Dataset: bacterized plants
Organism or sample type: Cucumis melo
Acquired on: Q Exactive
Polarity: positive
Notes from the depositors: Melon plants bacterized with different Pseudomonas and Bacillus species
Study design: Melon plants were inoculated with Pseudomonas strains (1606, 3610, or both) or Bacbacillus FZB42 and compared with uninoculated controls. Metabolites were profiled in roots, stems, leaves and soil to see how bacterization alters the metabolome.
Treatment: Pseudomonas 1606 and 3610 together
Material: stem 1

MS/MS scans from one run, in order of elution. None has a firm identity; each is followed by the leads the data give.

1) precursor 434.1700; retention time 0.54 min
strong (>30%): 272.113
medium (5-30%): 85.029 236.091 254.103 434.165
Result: Small ions: 85.029 C4H5O2+. Formula candidates: C15H32NO11S+ 0.10. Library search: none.

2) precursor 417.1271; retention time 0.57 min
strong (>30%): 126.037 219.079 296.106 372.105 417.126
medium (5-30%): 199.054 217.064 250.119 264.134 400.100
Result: Likely formula C16H24N4O5S2 ([M+H]+, ion C16H25N4O5S2+).
Peak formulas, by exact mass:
  m/z 417.126 C16H25N4O5S2+ precursor
  m/z 400.100 C16H22N3O5S2+ (loss of NH3)
  m/z 372.105 C15H22N3O4S2+ (loss of CH3NO)
  m/z 296.106 C13H18N3O3S+ (loss of C3H7NO2S)
  m/z 264.134 C13H18N3O3+ (loss of C3H7NO2S2)
  m/z 250.119 C12H16N3O3+ (loss of C4H9NO2S2)
  m/z 217.064 C8H13N2O3S+
  m/z 126.037 C6H8NS+

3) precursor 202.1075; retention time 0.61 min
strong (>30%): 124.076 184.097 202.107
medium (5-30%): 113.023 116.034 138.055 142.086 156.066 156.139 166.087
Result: Tentatively pantothenic acid, CC(C)(CO)C(O)C(=O)NCCC(=O)O or a related isomer (C9H17NO5, [M+H-H2O]+).
Structure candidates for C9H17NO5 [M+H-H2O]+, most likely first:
  pantothenic acid, CC(C)(CO)C(O)C(=O)NCCC(=O)O 0.21
  none of these 0.79
Peak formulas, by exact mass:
  m/z 202.107 C9H16NO4+ precursor
  m/z 184.097 C9H14NO3+ (loss of H2O)
  m/z 166.087 C9H12NO2+ (loss of 2 H2O)
  m/z 156.066 C7H10NO3+ (loss of C2H6O)
  m/z 142.086 C7H12NO2+ (loss of C2H4O2)
  m/z 138.055 C7H8NO2+ (loss of C2H8O2)
  m/z 124.076 C7H10NO+ (loss of C2H6O3)
  m/z 116.034 C4H6NO3+ (loss of C5H10O)
  m/z 113.023 C5H5O3+ (loss of C4H11NO)

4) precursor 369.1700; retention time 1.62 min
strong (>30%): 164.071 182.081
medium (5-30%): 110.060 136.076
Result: Formula candidates: C14H29N2O7S+ 0.60. Under C14H29N2O7S+: peaks explained: 182.081 C9H12NO3+, 164.071 C9H10NO2+, 136.076 C8H10NO+, 110.060 C6H8NO+. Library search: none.

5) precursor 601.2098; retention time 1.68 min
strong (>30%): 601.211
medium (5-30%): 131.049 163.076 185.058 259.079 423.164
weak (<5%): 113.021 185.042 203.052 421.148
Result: Likely formula C25H38O15 ([M+Na]+, ion C25H38NaO15+).
Peak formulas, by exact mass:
  m/z 601.211 C25H38NaO15+ precursor
  m/z 421.148 C19H26NaO9+ (loss of C6H12O6)
  m/z 259.079 C9H16NaO7+
  m/z 203.052 C6H12NaO6+
  m/z 185.058 C10H10NaO2+
  m/z 185.042 C6H10NaO5+
  m/z 163.076 C10H11O2+
  m/z 131.049 C9H7O+
  m/z 113.021 C3H6NaO3+

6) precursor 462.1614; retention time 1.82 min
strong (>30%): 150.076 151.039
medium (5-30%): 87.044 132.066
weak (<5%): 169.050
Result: Best ion formula, uncertain: C23H28NO7S+. Another ion of the same compound would help confirm this.
Peak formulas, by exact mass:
  m/z 169.050 C8H9O4+
  m/z 151.039 C8H7O3+
  m/z 150.076 C5H12NO4+
  m/z 132.066 C5H10NO3+
  m/z 87.044 C4H7O2+

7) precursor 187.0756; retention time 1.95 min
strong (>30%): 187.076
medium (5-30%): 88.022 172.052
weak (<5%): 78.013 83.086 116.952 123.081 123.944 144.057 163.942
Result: Composition C12H11O2+; not identified further. May be an in-source fragment.

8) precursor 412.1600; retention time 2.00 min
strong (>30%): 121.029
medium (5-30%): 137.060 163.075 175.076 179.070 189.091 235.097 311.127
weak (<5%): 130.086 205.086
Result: Formula candidates: C19H26NO9+ 0.52. The first would be C19H22O9 as [M+NH4]+. Under C19H26NO9+: fragment formulas: 235.097 C13H15O4+, 205.086 C12H13O3+, 189.091 C12H13O2+, 179.070 C10H11O3+, 175.076 C11H11O2+, 163.075 C10H11O2+, 137.060 C8H9O2+, 121.029 C7H5O2+. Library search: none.

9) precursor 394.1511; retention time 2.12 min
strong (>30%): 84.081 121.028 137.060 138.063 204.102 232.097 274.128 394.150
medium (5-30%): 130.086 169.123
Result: Neutral losses: C6H10O5 to 232.097. Small ions: 169.123 C10H17O2+, 130.086 C6H12NO2+, 84.081 C5H10N+. No confident formula. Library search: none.

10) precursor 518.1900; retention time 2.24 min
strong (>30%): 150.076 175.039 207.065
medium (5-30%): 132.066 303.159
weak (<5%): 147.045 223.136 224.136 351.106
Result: Best ion formula, uncertain: C22H32NO13+. A better scan would help confirm this.
Peak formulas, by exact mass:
  m/z 303.159 C18H23O4+
  m/z 207.065 C11H11O4+
  m/z 175.039 C10H7O3+
  m/z 150.076 C5H12NO4+
  m/z 147.045 C9H7O2+

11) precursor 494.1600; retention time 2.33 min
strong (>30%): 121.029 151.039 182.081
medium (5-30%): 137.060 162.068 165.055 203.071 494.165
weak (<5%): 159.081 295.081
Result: Formula candidates: C22H28N3O8S+ 0.17. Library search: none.

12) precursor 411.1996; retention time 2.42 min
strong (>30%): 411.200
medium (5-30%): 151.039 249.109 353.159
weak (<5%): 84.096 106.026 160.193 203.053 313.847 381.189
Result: Best ion formula, uncertain: C19H32NaO8+.
Peak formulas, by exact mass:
  m/z 411.200 C19H32NaO8+ precursor
  m/z 381.189 C18H30NaO7+ (loss of CH2O)
  m/z 249.109 C12H18NaO4+ (loss of C7H14O4)
  m/z 203.053 C6H12NaO6+
  m/z 151.039 C8H7O3+

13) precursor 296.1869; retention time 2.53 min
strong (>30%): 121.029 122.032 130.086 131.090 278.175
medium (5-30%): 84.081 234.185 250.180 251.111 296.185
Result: Likely formula C16H25NO4 ([M+H]+, ion C16H26NO4+).
Structure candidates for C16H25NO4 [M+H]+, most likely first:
  CCCCCCCNC(Cc1ccc(O)c(O)c1)C(=O)O 0.15
  CCCCCCCC1C(C(=O)O)=C(C)NC(C)=C1C(=O)O 0.08
  CC(C)C1C(O)OC(=O)C1C1CCC2CN(C)C(=O)C21C 0.05
  none of these 0.72
Peak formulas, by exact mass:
  m/z 296.185 C16H26NO4+ precursor
  m/z 278.175 C16H24NO3+ (loss of H2O)
  m/z 250.180 C15H24NO2+ (loss of CH2O2)
  m/z 234.185 C15H24NO+ (loss of CH2O3)
  m/z 130.086 C6H12NO2+ (loss of C10H14O2)
  m/z 121.029 C7H5O2+ (loss of C9H21NO2)
  m/z 84.081 C5H10N+

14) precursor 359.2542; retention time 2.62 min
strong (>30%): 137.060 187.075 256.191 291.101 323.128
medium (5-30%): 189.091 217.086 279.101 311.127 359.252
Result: Formula candidates: C18H35N2O5+ 0.16. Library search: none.

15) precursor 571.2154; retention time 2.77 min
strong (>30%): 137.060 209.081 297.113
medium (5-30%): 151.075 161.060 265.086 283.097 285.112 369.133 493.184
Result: Best ion formula, uncertain: C30H35O11+. Another ion of the same compound would help confirm this.
Peak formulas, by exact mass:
  m/z 493.184 C28H29O8+ (loss of C2H6O3)
  m/z 369.133 C21H21O6+
  m/z 297.113 C18H17O4+
  m/z 285.112 C17H17O4+
  m/z 283.097 C17H15O4+
  m/z 265.086 C17H13O3+
  m/z 209.081 C11H13O4+
  m/z 161.060 C10H9O2+
  m/z 151.075 C9H11O2+
  m/z 137.060 C8H9O2+

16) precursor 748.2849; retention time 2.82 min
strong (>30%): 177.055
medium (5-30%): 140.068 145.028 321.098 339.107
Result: Formula candidates: C27H51NNaO21+ 0.18. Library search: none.

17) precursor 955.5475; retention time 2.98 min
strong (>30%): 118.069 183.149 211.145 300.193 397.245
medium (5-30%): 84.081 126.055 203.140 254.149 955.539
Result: Small ions: 126.055 C6H8NO2+, 84.081 C5H10N+. No confident formula. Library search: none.

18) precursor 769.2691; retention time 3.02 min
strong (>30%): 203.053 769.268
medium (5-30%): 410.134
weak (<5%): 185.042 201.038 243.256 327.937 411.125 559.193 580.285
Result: Likely formula C37H46O16 ([M+Na]+, ion C37H46NaO16+). Likely class: Lignan glycosides.
Peak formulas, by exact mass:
  m/z 769.268 C37H46NaO16+ precursor
  m/z 559.193 C30H32NaO9+
  m/z 411.125 C17H24NaO10+
  m/z 410.134 C21H23NaO7+•
  m/z 203.053 C6H12NaO6+
  m/z 201.038 C6H10NaO6+
  m/z 185.042 C6H10NaO5+

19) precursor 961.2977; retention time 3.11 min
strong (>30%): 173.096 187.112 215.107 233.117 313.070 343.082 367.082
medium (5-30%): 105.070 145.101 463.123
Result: Small ions: 145.101 C11H13+, 105.070 C8H9+. No confident formula. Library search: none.

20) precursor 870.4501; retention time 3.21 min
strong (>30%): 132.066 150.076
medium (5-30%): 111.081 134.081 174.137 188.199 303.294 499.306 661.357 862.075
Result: Small ions: 134.081 C5H12NO3+, 132.066 C5H10NO3+, 111.081 C7H11O+. No confident formula. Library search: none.

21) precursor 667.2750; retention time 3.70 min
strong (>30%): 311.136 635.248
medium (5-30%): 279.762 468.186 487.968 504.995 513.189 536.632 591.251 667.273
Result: Likely formula C35H40N4O8 ([M+Na]+, ion C35H40N4NaO8+). Likely class: Tetrapyrroles and derivatives.
Structure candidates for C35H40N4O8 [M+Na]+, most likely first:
  C=CC1=C(C)C(Cc2[nH]c(C3c4[nH]c(Cc5[nH]c(C=O)c(C)c5CCO)c(C)c4C(=O)C3C(=O)OC)c(CCC(=O)O)c2C)NC1=O 0.30
  none of these 0.70
Peak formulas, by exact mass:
  m/z 667.273 C35H40N4NaO8+ precursor
  m/z 635.248 C34H36N4NaO7+ (loss of CH4O)
  m/z 513.189 C29H30NaO7+ (loss of C6H10N4O)

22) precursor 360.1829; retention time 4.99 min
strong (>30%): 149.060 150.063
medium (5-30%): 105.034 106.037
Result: Best ion formula, uncertain: C20H26NO5+.
Peak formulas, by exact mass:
  m/z 149.060 C9H9O2+
  m/z 105.034 C7H5O+

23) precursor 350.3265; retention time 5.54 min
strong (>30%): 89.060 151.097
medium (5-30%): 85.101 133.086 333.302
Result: Tentatively 2-[2-(2-tridecoxyethoxy)ethoxy]ethanol, CCCCCCCCCCCCCOCCOCCOCCO or a related isomer (C19H40O4, [M+NH4]+). Likely class: Organooxygen compounds.
Structure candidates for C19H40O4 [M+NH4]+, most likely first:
  2-[2-(2-tridecoxyethoxy)ethoxy]ethanol, CCCCCCCCCCCCCOCCOCCOCCO 0.57
  none of these 0.43
Peak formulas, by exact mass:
  m/z 333.302 C19H41O4+ (loss of NH3)
  m/z 151.097 C6H15O4+ (loss of C13H29N)
  m/z 85.101 C6H13+

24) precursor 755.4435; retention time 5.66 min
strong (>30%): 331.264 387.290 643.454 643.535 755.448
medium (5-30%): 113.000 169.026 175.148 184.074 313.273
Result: Formula candidates: C47H64O6P+ 0.10. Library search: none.

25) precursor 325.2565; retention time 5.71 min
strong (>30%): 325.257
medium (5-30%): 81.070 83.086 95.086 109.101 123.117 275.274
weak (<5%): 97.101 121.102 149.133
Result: Best ion formula, uncertain: C20H37OS+.
Peak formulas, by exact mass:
  m/z 325.257 C20H37OS+ precursor
  m/z 275.274 C20H35+ (loss of H2OS)
  m/z 149.133 C11H17+ (loss of C9H20OS)
  m/z 123.117 C9H15+
  m/z 121.102 C9H13+
  m/z 109.101 C8H13+
  m/z 97.101 C7H13+
  m/z 95.086 C7H11+
  m/z 83.086 C6H11+
  m/z 81.070 C6H9+

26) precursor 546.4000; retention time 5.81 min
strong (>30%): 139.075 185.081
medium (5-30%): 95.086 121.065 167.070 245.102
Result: Formula candidates: C29H56NO8+ 0.74. Under C29H56NO8+: main product ions: 245.102 C11H17O6+, 185.081 C9H13O4+, 167.070 C9H11O3+, 139.075 C8H11O2+, 121.065 C8H9O+, 95.086 C7H11+. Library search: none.

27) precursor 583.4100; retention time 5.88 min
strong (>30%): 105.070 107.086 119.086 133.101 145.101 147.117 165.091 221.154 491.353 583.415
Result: Small ions: 147.117 C11H15+, 145.101 C11H13+, 133.101 C10H13+, 119.086 C9H11+, 107.086 C8H11+, 105.070 C8H9+. Formula candidates: C35H55N2O5+ 0.10. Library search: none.

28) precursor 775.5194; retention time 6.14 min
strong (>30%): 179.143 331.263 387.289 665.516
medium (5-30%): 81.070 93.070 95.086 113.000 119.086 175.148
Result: Small ions: 119.086 C9H11+, 95.086 C7H11+, 93.070 C7H9+, 81.070 C6H9+. No confident formula. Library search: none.

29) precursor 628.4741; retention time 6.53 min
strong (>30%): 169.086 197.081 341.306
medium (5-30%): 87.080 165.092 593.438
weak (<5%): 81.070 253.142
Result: Neutral losses: H2O + NH3 to 593.438. Small ions: 165.092 C10H13O2+, 87.080 C5H11O+. No confident formula. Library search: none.

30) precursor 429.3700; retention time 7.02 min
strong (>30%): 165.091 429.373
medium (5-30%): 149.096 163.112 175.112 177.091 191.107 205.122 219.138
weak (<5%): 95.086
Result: Small ions: 163.112 C11H15O+, 149.096 C10H13O+. No confident formula. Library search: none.
